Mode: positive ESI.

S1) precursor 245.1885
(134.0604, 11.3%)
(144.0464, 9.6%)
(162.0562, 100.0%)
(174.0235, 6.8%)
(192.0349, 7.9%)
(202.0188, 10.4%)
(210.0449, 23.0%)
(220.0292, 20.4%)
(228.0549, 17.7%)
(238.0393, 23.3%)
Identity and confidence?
Composition C12H25N2O3+; not identified further. A better scan would help confirm this. Much of the strong signal is not assigned to this ion. RT = 101 s

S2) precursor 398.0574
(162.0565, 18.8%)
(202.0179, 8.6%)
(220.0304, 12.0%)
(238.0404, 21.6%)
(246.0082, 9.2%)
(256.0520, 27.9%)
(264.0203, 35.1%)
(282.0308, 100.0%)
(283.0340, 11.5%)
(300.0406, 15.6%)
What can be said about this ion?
Reads as metal adduct ion. RT = 104 s

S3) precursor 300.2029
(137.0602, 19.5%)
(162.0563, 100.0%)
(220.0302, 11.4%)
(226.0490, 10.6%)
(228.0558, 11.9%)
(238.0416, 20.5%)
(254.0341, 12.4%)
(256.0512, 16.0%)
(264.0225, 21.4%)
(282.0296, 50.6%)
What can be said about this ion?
Composition C12H30NO7+; not identified further. A better scan would help confirm this. Much of the strong signal is not assigned to this ion. RT = 105 s

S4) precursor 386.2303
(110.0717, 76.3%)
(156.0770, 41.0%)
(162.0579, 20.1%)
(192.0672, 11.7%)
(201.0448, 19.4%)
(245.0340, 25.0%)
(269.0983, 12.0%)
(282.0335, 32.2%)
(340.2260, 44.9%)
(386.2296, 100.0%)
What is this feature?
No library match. Formula candidates: C18H32N3O6+ (63% of fragment height). Mass differences fit CH2O2 to 340.2260. RT = 108 s

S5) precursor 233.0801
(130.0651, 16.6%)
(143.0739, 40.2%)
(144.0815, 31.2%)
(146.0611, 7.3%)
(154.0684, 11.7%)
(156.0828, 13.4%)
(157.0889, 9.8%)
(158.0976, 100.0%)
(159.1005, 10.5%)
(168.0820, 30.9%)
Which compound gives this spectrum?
Likely calcium adduct ion: CaC7H17N2O4+. RT = 109 s

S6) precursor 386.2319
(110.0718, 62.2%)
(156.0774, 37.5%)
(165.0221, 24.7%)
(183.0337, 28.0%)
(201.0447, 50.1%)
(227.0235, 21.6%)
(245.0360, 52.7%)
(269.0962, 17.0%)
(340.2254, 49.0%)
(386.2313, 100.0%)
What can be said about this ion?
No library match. Formula: undetermined. Mass differences fit CH2O2 to 340.2254. RT = 113 s

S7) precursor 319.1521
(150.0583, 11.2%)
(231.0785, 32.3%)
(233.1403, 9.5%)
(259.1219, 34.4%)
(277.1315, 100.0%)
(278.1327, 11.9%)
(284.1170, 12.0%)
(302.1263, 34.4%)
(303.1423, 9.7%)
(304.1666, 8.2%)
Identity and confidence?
Ion formula probably C14H19N6O3+. A better scan would help confirm this. RT = 117 s.
Annotated peaks: 231.0785 = C12H11N2O3+ (loss of C2H8N4) | 233.1403 = C12H17N4O+ (loss of C2H2N2O2) | 259.1219 = C13H15N4O2+ (loss of CH4N2O) | 277.1315 = C13H17N4O3+ (loss of CH2N2) | 284.1170 = C14H14N5O2+ (loss of H2O + NH3) | 302.1263 = C14H16N5O3+ (loss of NH3)

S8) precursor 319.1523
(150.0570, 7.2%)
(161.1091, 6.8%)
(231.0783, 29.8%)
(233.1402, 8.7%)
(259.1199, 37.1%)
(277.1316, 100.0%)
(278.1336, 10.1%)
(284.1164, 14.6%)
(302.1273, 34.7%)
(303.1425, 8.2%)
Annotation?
Ion formula probably C14H19N6O3+. A better scan would help confirm this. RT = 119 s.
Annotated peaks: 150.0570 = C8H8NO2+ (loss of C6H11N5O) | 161.1091 = C10H13N2+ (loss of C4H6N4O3) | 231.0783 = C12H11N2O3+ (loss of C2H8N4) | 233.1402 = C12H17N4O+ (loss of C2H2N2O2) | 259.1199 = C13H15N4O2+ (loss of CH4N2O) | 277.1316 = C13H17N4O3+ (loss of CH2N2) | 284.1164 = C14H14N5O2+ (loss of H2O + NH3) | 302.1273 = C14H16N5O3+ (loss of NH3)

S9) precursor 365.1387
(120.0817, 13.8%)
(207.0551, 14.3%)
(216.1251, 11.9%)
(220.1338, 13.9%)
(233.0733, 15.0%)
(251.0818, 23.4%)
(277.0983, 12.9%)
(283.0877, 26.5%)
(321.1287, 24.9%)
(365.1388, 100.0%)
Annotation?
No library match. Formula: undetermined. RT = 122 s

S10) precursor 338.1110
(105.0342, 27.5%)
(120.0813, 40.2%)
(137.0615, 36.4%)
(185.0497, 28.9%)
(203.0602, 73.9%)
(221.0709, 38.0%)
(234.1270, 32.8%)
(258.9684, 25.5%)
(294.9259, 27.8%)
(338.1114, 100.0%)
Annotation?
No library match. Formula: undetermined. RT = 124 s

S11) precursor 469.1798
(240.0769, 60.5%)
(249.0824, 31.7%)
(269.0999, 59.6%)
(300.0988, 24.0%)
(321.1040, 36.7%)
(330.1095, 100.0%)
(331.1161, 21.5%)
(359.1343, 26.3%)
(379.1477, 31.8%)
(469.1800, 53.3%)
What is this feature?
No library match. Formula candidates: C25H29N2O5S+ (100% of fragment height). RT = 125 s

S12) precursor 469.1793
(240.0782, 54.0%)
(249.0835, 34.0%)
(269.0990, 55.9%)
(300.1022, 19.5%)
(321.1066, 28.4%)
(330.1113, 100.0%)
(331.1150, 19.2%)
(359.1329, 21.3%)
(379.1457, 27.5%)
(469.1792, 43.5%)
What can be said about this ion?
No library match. Formula candidates: C25H29N2O5S+ (100% of fragment height). RT = 127 s

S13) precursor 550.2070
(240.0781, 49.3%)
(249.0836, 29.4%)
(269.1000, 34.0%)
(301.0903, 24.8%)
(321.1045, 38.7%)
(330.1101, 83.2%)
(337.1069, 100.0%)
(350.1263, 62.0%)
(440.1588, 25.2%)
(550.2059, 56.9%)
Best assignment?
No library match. Formula candidates: C30H32NO9+ (89% of fragment height). RT = 128 s

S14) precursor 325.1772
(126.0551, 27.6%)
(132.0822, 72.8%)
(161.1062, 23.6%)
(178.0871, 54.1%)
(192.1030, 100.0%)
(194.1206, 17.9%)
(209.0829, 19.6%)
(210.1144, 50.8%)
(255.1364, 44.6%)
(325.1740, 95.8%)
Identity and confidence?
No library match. Formula candidates: C16H25N2O5+ (85% of fragment height). If right, neutral C16H24N2O5, [M+H]+. If C16H25N2O5+: fragments: 255.1364 C12H19N2O4+, 210.1144 C11H16NO3+, 209.0829 C11H13O4+, 192.1030 C11H14NO2+, 178.0871 C10H12NO2+, 161.1062 C10H13N2+, 132.0822 C9H10N+, 126.0551 C6H8NO2+. RT = 129 s

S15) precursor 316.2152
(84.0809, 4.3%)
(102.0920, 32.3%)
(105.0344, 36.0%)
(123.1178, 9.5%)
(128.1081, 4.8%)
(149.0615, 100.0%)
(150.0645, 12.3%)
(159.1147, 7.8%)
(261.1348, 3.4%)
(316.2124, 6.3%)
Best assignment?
Ion formula probably C16H30NO5+. A better scan would help confirm this. RT = 131 s.
Annotated peaks: 84.0809 = C5H10N+ | 102.0920 = C5H12NO+ | 105.0344 = C7H5O+ | 123.1178 = C9H15+ (loss of C7H15NO5) | 128.1081 = C7H14NO+ (loss of C9H16O4) | 149.0615 = C9H9O2+ (loss of C7H21NO3) | 316.2124 = C16H30NO5+ (precursor)

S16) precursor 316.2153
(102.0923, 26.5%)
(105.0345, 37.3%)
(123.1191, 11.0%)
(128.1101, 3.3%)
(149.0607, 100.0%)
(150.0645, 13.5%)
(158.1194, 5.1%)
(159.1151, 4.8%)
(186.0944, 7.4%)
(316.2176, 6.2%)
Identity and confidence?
Ion formula probably C16H30NO5+. A better scan would help confirm this. RT = 132 s.
Annotated peaks: 102.0923 = C5H12NO+ | 105.0345 = C7H5O+ | 149.0607 = C9H9O2+ (loss of C7H21NO3) | 158.1194 = C8H16NO2+ (loss of C8H14O3) | 159.1151 = C12H15+ (loss of C4H15NO5)

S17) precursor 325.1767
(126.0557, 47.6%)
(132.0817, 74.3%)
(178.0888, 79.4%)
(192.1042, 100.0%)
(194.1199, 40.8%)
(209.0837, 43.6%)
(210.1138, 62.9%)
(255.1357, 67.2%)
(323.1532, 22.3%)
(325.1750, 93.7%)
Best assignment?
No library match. Formula candidates: C13H29N2O5S+ (85% of fragment height). RT = 134 s

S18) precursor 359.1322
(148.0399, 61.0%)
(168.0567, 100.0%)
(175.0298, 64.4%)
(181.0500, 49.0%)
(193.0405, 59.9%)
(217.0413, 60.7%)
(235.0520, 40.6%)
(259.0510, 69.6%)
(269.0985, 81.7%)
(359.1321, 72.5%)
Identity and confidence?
Likely calcium adduct ion: CaC16H28O4Cl+. RT = 135 s

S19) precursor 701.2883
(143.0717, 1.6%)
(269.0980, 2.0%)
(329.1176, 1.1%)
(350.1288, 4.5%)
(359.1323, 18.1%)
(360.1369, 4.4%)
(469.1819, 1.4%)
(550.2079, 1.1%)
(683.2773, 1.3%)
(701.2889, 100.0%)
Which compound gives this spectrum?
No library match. Formula candidates: C42H41N2O8+ (92% of fragment height). RT = 135 s

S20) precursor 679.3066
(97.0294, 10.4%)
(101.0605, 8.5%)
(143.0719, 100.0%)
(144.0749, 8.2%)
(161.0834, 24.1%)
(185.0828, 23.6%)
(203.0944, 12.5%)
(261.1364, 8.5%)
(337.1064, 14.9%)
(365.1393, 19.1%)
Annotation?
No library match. Formula: undetermined. RT = 136 s

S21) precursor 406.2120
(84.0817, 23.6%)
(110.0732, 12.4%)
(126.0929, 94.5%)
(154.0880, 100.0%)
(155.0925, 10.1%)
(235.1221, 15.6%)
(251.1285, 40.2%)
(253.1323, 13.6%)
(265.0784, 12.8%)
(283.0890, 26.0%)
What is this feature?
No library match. Formula: undetermined. Fragments with one fitting formula: 154.0880 C8H12NO2+, 84.0817 C5H10N+. RT = 137 s

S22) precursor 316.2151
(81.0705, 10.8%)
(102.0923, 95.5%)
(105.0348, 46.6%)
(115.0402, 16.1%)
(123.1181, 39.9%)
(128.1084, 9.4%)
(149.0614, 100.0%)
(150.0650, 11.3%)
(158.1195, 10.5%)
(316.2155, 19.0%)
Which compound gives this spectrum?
Tentatively the lipid CAR 9:1;O (C16H29NO5, [M+H]+). A better scan would help confirm this. RT = 138 s.
Annotated peaks: 81.0705 = C6H9+ | 102.0923 = C5H12NO+ | 105.0348 = C7H5O+ | 115.0402 = C5H7O3+ | 123.1181 = C9H15+ (loss of C7H15NO5) | 128.1084 = C7H14NO+ (loss of C9H16O4) | 149.0614 = C9H9O2+ (loss of C7H21NO3) | 158.1195 = C8H16NO2+ (loss of C8H14O3) | 316.2155 = C16H30NO5+ (precursor)

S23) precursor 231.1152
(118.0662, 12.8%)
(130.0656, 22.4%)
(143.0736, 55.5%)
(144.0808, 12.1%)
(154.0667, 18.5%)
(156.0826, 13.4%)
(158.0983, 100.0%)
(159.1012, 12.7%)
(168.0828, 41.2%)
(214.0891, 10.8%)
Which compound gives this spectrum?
Likely Tetrahydroharman-3-carboxylic acid, CC1NC(C(=O)O)Cc2c1[nH]c1ccccc21 (C13H14N2O2, [M+H]+). Class: Harmala alkaloids. RT = 139 s.
Candidates for C13H14N2O2 [M+H]+, with the chance of each: Tetrahydroharman-3-carboxylic acid, CC1NC(C(=O)O)Cc2c1[nH]c1ccccc21 0.85 | other 0.15
Annotated peaks: 118.0662 = C8H8N+ (loss of C5H7NO2) | 130.0656 = C9H8N+ indolylmethyl (quinolinium) | 144.0808 = C10H10N+ (loss of C3H5NO2) | 154.0667 = C11H8N+ (loss of C2H7NO2) | 156.0826 = C11H10N+ (loss of C2H5NO2) | 158.0983 = C11H12N+ (loss of C2H3NO2) | 168.0828 = C12H10N+ (loss of CH5NO2)

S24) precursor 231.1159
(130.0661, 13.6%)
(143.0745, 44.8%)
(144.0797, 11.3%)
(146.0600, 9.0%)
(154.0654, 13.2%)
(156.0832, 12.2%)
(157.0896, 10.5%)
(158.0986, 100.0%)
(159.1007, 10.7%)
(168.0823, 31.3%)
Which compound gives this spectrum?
Composition C13H15N2O2+; not identified further. RT = 140 s

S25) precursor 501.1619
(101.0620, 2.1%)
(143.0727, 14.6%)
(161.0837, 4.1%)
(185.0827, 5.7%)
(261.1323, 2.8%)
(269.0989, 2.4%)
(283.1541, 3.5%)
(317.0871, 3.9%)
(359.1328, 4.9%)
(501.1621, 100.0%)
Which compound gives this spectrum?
Ion formula probably C20H30NaO13+. A better scan would help confirm this. RT = 141 s.
Annotated peaks: 185.0827 = C9H13O4+ | 501.1621 = C20H30NaO13+ (precursor)

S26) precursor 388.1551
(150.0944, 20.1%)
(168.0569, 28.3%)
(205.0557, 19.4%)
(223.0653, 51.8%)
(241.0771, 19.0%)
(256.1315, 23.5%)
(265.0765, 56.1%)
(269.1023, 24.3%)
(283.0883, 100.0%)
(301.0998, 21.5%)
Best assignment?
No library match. Formula candidates: C21H23FNO5+ (92% of fragment height). RT = 142 s

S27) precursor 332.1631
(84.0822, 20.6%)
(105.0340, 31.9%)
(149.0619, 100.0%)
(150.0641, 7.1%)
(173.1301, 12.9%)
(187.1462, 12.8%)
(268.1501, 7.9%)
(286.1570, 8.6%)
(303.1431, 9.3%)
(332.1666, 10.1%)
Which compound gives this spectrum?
Ion formula probably C16H27ClNO4+. The call may need more than this one scan. RT = 146 s.
Annotated peaks: 105.0340 = C7H5O+ | 187.1462 = C14H19+ (loss of C2H8ClNO4) | 286.1570 = C15H25ClNO2+ (loss of CH2O2) | 332.1666 = C16H27ClNO4+ (precursor)

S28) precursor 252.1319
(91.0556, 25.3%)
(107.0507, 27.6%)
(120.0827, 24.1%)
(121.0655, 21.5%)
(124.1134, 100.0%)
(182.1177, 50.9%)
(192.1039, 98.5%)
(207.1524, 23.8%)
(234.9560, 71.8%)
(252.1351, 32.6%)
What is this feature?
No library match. Formula: undetermined. Fragments with one fitting formula: 124.1134 C8H14N+. RT = 146 s

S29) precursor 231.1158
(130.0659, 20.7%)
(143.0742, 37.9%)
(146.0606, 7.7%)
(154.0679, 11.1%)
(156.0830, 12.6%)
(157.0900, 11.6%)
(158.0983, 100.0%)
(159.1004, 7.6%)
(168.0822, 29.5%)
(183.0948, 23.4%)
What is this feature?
[M+H]+ of C13H14N2O2; best candidate, uncertain: Tetrahydroharman-3-carboxylic acid, CC1NC(C(=O)O)Cc2c1[nH]c1ccccc21. A better scan would help confirm this. RT = 146 s.
Candidates for C13H14N2O2 [M+H]+, with the chance of each: Tetrahydroharman-3-carboxylic acid, CC1NC(C(=O)O)Cc2c1[nH]c1ccccc21 0.63 | CC1NCC(C(=O)O)c2c1[nH]c1ccccc21 0.06 | other 0.31
Annotated peaks: 130.0659 = C9H8N+ (loss of C4H7NO2) | 146.0606 = C9H8NO+ (loss of C4H7NO) | 158.0983 = C11H12N+ (loss of C2H3NO2) | 168.0822 = C12H10N+ (loss of CH5NO2)

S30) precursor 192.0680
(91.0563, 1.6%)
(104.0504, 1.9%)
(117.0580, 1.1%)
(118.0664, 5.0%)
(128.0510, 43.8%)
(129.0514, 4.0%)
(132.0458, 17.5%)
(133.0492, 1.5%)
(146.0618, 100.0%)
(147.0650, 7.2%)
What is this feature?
[M+H]+ of C10H9NO3; best candidate, uncertain: (2-oxo-2,3-dihydro-1H-indol-3-yl)acetic acid, O=C(O)CC1C(O)=Nc2ccccc21. A better scan would help confirm this. RT = 148 s.
Candidates for C10H9NO3 [M+H]+, with the chance of each: (2-oxo-2,3-dihydro-1H-indol-3-yl)acetic acid, O=C(O)CC1C(O)=Nc2ccccc21 0.64 | other 0.36
Annotated peaks: 118.0664 = C8H8N+ (loss of C2H2O3) | 128.0510 = C9H6N+ (loss of CH2O2 + H2O) | 132.0458 = C8H6NO+ (loss of C2H4O2) | 146.0618 = C9H8NO+ (loss of CH2O2)

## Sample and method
Species: Homo sapiens
Acquired on: impact
Run details: material: Urine; method: C18 RP-UHPLC, positive mode, Bruker Maxis Impact
Data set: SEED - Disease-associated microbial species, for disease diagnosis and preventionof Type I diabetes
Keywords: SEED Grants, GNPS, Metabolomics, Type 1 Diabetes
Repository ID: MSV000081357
